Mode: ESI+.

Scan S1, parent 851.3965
437.192,10000
438.193,1948
439.198,1028
807.978,840
140.995,703
308.793,673
190.966,643 [CH3O11+]
203.100,643
184.082,633
478.225,633
Best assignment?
Tentative composition C48H60NaO12+. This scan alone may not settle the call. Estimated probability 0.77. tR 363 s.

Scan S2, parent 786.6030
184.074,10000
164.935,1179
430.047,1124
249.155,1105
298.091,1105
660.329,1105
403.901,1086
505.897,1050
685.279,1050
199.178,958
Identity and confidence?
Tentative composition C44H85NO8P+. Likely class: Glycerophospholipids. Estimated probability 0.65. tR 397 s.

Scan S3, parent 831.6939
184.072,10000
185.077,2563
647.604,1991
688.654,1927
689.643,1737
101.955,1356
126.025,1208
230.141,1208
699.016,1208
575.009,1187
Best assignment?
Tentatively the lipid SM 42:0;O4 (C47H97N2O8P, [M+H-H2O]+). tR 428 s.

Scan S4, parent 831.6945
184.072,10000
185.078,1801
575.492,1279 [C32H68N2O4P+]
831.702,1216 [precursor]
165.817,1153
153.177,1122
186.078,1106
309.317,980
310.304,980
107.086,964 [C8H11+]
What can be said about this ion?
Likely the lipid SM 42:1;O3 (C47H95N2O7P, [M+H]+). Estimated probability 0.75. tR 430 s.

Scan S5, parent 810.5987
184.073,10000
185.076,3889
467.191,1755
371.932,1733
186.079,1711
161.017,1555
214.106,1400 [C10H16NO4+]
244.281,1378
168.044,1333 [C11H6NO+]
310.020,1311
Identity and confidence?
Likely the lipid PC 38:4 (C46H84NO8P, [M+H]+). Estimated probability 0.75. tR 433 s.

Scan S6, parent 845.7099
184.073,10000
661.605,5723
662.608,3708 [C42H80NO4+]
89.060,1309
441.245,1208
151.110,1074
83.084,1057 [C6H11+]
149.025,1057
842.589,1057
483.412,1040 [C28H55N2O4+]
What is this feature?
Tentatively the lipid PC O-40:2 (C48H94NO7P, [M+NH4]+). Estimated probability 0.65. tR 487 s.

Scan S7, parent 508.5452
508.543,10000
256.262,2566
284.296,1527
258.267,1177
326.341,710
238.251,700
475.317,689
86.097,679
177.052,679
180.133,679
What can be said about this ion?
Tentative composition C34H70NO+. tR 527 s.

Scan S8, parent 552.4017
411.383,10000 [C26H51O3+]
264.268,6328 [C18H34N+]
265.269,3098
412.387,2455
380.395,1349
252.273,1300
266.291,1069
550.628,960
89.059,851
133.088,814
Best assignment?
Tentative composition C28H59NO7P+. Estimated probability 0.83. tR 561 s.

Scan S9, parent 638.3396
509.185,10000 [C25H35O7P2+]
223.051,8408 [C11H12O3P+]
621.309,7007 [C33H51O7P2+ loss of NH3]
279.114,5981
565.247,4893 [C29H43O7P2+ loss of C4H11N]
566.253,3652
453.129,3464
622.315,3167
271.207,2937
510.189,2871
What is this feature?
Tentative composition C33H54NO7P2+. This scan alone may not settle the call. Estimated probability 0.83. tR 584 s.

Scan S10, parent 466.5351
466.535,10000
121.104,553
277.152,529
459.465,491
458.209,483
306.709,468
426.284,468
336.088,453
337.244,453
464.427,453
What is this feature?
Tentative composition C32H68N+. This scan alone may not settle the call. tR 591 s.

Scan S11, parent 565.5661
282.278,10000 [C18H36NO+]
310.309,8652 [C20H40NO+]
281.294,3728 [C18H37N2+]
299.305,3584 [C18H39N2O+]
311.312,1732
309.331,1493
327.338,1315 [C20H43N2O+]
300.309,1278
282.323,1230
328.340,980
Best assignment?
Tentative composition C36H73N2O2+. Estimated probability 0.60. tR 628 s.
Ranked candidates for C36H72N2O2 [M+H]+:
  N-[2-(hexadecanoylamino)ethyl]octadecanamide, CCCCCCCCCCCCCCCCCC(=O)NCCNC(=O)CCCCCCCCCCCCCCC (29%)
  N-[4-(hexadecanoylamino)butyl]hexadecanamide, CCCCCCCCCCCCCCCC(=O)NCCCCNC(=O)CCCCCCCCCCCCCCC (10%)
  not listed (61%)

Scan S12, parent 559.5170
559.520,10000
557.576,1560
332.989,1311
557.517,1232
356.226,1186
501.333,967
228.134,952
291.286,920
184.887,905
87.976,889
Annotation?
Tentative composition C34H68N2NaO2+. This ion alone may not settle the call. tR 668 s.

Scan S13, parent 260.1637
175.063,10000
260.163,6626 [precursor]
146.060,4722 [C9H8NO+]
188.070,2478 [C11H10NO2+ loss of C5H12]
147.064,1975
176.065,1633
161.098,1311
128.057,1293
212.107,1185 [C14H14NO+ loss of C2H8O]
130.065,1167 [C9H8N+]
What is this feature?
[M+H]+ of C16H21NO2; probably 2-heptyl-3-hydroxy-4(1H)-Quinolone, CCCCCCCc1nc2ccccc2c(O)c1O or a near isomer. Likely class: Quinolines and derivatives. Estimated probability 0.75. tR 670 s.
Ranked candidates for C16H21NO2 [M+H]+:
  2-heptyl-3-hydroxy-4(1H)-Quinolone, CCCCCCCc1nc2ccccc2c(O)c1O (43%)
  not listed (57%)

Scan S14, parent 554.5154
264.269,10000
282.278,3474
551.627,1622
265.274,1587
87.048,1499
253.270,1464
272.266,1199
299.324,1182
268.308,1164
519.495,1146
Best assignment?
Likely the lipid Cer 34:1;O3 (C34H67NO4, [M+H]+). Some main peaks are unassigned, so the spectrum may be mixed. tR 710 s.

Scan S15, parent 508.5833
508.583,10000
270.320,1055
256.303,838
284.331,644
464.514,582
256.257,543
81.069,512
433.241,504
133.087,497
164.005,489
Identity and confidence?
Tentative composition C35H74N+. This scan alone may not settle the call. tR 753 s.

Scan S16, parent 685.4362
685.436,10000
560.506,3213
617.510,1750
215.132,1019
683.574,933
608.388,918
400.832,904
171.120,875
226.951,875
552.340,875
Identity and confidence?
Ion formula C42H63NaO4P+; adduct and structure open. This ion alone may not settle the call. tR 771 s.

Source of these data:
Study organism: Homo sapiens
Mass spectrometer: maXis
Preparation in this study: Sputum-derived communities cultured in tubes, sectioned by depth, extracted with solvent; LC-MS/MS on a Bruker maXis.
Treatment: untreated
Material: sputum culture section
Title: 3D WinCF Tubes
Keywords: cystic fibrosis
